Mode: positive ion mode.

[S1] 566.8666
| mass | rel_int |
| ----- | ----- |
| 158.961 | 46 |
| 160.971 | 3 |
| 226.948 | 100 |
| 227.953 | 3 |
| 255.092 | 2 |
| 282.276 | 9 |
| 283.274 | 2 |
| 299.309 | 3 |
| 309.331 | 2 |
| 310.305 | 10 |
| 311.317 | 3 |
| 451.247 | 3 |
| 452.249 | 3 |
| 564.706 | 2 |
Likely inorganic or metal-containing ion. RT 20.3 min.

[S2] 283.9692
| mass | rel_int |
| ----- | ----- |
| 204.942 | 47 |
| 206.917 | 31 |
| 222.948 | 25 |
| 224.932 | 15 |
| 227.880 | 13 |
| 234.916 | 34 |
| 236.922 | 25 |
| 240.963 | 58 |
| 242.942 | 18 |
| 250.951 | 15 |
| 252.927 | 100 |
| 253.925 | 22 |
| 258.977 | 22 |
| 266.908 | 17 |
Precursor loses CH5N to 252.927, HNCO to 240.963. Best ion formula, uncertain: C7H8N3NaO2PS2+. RT 5.8 min.

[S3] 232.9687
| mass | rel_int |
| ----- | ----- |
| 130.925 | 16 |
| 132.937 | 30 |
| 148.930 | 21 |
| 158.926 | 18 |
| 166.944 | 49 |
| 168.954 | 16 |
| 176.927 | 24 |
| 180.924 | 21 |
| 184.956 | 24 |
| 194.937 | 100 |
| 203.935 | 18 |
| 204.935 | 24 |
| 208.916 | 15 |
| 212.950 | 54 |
Likely inorganic or metal-containing ion. A better scan would help confirm this. RT 16.0 min.

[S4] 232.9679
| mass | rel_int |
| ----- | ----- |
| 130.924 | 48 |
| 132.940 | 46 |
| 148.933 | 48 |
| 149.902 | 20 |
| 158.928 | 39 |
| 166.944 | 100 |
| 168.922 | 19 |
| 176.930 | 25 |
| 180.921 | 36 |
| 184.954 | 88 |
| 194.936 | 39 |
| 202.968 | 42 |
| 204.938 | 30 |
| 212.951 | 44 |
Likely inorganic or metal-containing ion. RT 7.8 min.

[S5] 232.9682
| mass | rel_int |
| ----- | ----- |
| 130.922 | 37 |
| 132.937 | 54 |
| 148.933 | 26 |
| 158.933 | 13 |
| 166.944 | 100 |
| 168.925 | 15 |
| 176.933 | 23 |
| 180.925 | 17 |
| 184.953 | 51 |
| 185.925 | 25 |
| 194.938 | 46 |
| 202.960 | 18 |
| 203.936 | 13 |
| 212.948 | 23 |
Likely inorganic or metal-containing ion. RT 1.2 min.

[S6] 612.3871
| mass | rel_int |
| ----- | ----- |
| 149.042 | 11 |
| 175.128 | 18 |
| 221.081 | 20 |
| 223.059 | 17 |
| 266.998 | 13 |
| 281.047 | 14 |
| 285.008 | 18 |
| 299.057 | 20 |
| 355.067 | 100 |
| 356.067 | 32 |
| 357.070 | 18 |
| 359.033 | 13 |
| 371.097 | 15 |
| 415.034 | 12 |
Likely siloxane background ion. RT 12.4 min.

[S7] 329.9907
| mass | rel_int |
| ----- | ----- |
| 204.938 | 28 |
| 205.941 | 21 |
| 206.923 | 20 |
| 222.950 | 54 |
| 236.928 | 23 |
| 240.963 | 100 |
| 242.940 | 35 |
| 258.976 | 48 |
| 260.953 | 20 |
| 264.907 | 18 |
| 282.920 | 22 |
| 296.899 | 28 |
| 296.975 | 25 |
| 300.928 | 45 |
Likely inorganic or metal-containing ion. RT 18.0 min.

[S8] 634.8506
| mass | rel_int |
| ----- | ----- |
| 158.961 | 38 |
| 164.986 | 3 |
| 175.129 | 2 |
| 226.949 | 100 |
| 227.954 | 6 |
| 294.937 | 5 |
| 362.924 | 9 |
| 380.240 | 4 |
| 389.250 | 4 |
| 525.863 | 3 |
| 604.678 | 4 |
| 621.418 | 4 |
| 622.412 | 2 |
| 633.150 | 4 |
Likely inorganic or metal-containing ion. RT 20.3 min.

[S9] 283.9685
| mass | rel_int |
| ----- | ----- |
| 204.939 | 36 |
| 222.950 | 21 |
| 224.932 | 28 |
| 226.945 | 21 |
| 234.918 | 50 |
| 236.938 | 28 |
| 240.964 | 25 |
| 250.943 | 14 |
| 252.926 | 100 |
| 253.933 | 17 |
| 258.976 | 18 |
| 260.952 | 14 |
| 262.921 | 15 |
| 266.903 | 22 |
Precursor loses CH5N to 252.926. Best ion formula, uncertain: C7H8N3NaO2PS2+. RT 7.4 min.

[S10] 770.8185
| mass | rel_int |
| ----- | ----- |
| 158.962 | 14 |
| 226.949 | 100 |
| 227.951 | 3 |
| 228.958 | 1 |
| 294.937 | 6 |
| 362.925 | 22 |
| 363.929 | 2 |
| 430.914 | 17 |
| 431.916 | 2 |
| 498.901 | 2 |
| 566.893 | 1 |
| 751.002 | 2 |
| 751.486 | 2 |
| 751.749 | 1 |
Likely salt cluster ion: C8H13O23S2Na10+. RT 14.2 min.

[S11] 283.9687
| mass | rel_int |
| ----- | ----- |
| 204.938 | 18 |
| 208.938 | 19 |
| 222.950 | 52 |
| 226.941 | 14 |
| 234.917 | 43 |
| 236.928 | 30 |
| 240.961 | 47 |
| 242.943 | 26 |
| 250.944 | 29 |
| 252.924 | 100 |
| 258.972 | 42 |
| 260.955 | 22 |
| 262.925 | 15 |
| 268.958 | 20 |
Precursor loses CH5N to 252.924, HNCO to 240.961. Best ion formula, uncertain: C7H8N3NaO2PS2+. A better scan would help confirm this. RT 18.0 min.

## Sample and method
Organism or sample type: Pseudoalteromonas sp.
Instrument: maXis
Strain: CO325X
Treatment: monoculture (no partner)
Extract: ethyl acetate
Medium: M1 agar
Study: Pseudoalteromonas sp. genome mining.
Tags: Pseudoalteromonas PKS NRPS
